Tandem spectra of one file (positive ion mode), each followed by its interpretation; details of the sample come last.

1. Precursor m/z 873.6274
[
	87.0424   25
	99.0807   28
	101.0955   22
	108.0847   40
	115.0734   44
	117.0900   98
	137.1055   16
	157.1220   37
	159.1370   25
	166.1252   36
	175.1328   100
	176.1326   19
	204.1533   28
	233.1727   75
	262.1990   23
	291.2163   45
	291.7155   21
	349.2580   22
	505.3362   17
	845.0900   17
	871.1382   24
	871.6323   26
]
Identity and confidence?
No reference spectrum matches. Formula: undetermined. Fragments with one fitting formula: 157.1220 C9H17O2+, 99.0807 C6H11O+. tR 524 s.

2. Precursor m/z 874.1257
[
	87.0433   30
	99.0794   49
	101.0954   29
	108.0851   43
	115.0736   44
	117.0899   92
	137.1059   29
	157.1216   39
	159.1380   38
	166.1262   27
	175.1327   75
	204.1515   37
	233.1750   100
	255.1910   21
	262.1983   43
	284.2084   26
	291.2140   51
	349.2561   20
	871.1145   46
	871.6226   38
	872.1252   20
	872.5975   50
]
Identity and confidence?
Tentatively Acetoacetyl-CoA, CC(=O)CC(=O)SCCNC(=O)CCNC(=O)C(O)C(C)(C)COP(=O)(O)OP(=O)(O)OCC1OC(n2cnc3c(N)ncnc32)C(O)C1OP(=O)(O)O or a related isomer (C25H40N7O18P3S, [M+Na]+). A better scan would help confirm this. Estimated probability 0.52. tR 525 s.
Fragment ions: 87.0433: C4H7O2+; 99.0794: C6H11O+; 101.0954: C6H13O+; 117.0899: C6H13O2+; 157.1216: C9H17O2+; 159.1380: C9H19O2+; 175.1327: C9H19O3+; 262.1983: C9H24N7O2+
Candidates for C25H40N7O18P3S [M+Na]+, with the chance of each: 0.27 Acetoacetyl-CoA, CC(=O)CC(=O)SCCNC(=O)CCNC(=O)C(O)C(C)(C)COP(=O)(O)OP(=O)(O)OCC1OC(n2cnc3c(N)ncnc32)C(O)C1OP(=O)(O)O; 0.73 not listed

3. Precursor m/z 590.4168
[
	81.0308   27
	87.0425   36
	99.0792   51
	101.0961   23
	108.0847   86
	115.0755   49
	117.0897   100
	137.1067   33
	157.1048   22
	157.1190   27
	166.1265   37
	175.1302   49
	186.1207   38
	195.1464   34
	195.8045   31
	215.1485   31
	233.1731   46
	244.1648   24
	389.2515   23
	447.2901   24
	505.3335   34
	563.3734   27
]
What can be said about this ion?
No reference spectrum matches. Formula: undetermined. Fragments with one fitting formula: 137.1067 C8H13N2+, 115.0755 C6H11O2+, 101.0961 C6H13O+. tR 526 s.

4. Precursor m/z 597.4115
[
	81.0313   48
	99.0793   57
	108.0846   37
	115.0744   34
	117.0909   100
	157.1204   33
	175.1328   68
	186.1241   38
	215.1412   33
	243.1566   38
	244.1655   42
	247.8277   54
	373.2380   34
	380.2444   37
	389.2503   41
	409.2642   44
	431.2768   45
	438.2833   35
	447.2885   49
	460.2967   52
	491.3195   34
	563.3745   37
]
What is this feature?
Tentative composition C35H58NaO6+. Another ion of the same compound would help confirm this. Some main peaks are unassigned, so the spectrum may be mixed. tR 526 s.

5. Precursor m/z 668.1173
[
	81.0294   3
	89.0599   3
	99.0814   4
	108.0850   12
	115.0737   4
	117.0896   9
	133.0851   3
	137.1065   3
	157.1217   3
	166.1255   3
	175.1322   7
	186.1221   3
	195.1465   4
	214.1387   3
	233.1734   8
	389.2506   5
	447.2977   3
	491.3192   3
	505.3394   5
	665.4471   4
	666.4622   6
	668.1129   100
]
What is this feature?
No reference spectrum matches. Formula: undetermined. Fragments with one fitting formula: 137.1065 C8H13N2+, 89.0599 C4H9O2+. Possible markers: 89.0599 (polyethylene glycol unit). tR 526 s.

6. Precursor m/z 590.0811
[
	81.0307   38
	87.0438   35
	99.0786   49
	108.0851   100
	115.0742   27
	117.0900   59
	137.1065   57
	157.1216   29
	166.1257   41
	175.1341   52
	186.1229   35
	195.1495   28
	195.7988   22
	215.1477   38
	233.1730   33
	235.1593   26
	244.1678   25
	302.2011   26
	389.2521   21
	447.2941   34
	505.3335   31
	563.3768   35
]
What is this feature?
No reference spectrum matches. Formula: undetermined. Fragments with one fitting formula: 137.1065 C8H13N2+, 87.0438 C4H7O2+. tR 527 s.

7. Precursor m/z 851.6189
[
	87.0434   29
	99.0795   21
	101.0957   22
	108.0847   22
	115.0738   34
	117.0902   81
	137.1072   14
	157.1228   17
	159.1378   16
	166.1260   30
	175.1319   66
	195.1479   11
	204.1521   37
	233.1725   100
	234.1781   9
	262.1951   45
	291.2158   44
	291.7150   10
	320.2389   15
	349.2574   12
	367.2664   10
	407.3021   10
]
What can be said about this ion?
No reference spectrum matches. Formula: undetermined. Fragments with one fitting formula: 159.1378 C9H19O2+, 137.1072 C8H13N2+, 87.0434 C4H7O2+. tR 527 s.

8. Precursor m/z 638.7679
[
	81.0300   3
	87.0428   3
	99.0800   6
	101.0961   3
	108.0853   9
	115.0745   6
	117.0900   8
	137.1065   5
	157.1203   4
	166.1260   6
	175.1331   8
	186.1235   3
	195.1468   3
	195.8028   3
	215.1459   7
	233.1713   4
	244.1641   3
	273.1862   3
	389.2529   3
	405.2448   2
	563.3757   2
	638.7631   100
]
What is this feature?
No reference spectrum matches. Formula: undetermined. Fragments with one fitting formula: 137.1065 C8H13N2+, 101.0961 C6H13O+. tR 531 s.

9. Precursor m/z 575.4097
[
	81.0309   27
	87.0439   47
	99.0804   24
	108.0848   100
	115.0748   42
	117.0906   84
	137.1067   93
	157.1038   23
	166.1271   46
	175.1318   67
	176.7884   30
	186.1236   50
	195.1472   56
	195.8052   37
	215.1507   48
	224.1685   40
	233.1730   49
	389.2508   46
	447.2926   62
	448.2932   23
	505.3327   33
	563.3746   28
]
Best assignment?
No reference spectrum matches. Formula: undetermined. Fragments with one fitting formula: 137.1067 C8H13N2+, 99.0804 C6H11O+, 87.0439 C4H7O2+. tR 531 s.

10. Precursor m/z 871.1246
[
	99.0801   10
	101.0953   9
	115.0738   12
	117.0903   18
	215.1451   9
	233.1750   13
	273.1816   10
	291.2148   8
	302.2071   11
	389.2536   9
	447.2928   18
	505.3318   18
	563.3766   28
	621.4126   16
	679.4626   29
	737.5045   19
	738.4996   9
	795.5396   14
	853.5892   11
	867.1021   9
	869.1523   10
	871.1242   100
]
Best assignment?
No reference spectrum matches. Formula: undetermined. Fragments with one fitting formula: 99.0801 C6H11O+. tR 531 s.

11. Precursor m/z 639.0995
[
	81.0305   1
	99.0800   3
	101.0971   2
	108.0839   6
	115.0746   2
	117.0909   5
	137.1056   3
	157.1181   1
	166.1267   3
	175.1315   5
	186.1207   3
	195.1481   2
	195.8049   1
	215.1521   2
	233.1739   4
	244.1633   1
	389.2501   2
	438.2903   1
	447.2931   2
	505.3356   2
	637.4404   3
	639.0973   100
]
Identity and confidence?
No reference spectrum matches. Formula: undetermined. Fragments with one fitting formula: 117.0909 C6H13O2+. tR 532 s.

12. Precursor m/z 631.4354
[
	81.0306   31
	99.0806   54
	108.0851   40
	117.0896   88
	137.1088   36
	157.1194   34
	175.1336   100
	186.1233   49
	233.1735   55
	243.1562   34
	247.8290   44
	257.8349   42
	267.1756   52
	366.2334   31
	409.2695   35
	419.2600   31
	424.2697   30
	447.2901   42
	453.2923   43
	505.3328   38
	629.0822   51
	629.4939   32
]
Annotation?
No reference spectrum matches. Formula: undetermined. Fragments with one fitting formula: 99.0806 C6H11O+. tR 532 s.

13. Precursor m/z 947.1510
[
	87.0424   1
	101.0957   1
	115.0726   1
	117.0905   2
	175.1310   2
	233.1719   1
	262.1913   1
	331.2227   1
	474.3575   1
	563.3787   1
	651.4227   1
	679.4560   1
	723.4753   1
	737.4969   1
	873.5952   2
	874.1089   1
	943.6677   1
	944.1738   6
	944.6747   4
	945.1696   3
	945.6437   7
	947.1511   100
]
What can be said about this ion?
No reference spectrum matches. Formula: undetermined. Fragments with one fitting formula: 101.0957 C6H13O+. tR 533 s.

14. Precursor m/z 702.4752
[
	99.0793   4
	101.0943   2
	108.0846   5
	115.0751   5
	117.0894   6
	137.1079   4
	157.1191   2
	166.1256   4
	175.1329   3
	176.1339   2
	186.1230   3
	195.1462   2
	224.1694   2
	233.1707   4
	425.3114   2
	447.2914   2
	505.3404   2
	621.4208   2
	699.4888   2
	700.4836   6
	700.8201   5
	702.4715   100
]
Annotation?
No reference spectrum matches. Formula: undetermined. Fragments with one fitting formula: 115.0751 C6H11O2+. tR 534 s.

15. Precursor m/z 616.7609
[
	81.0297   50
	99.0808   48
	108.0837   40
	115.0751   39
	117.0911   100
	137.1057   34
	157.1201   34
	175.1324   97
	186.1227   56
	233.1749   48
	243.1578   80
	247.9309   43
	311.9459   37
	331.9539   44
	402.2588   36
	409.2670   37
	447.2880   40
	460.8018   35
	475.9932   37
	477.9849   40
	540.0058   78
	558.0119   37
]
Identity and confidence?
Likely inorganic or metal-containing ion. A better scan would help confirm this. Estimated probability 0.76. tR 535 s.
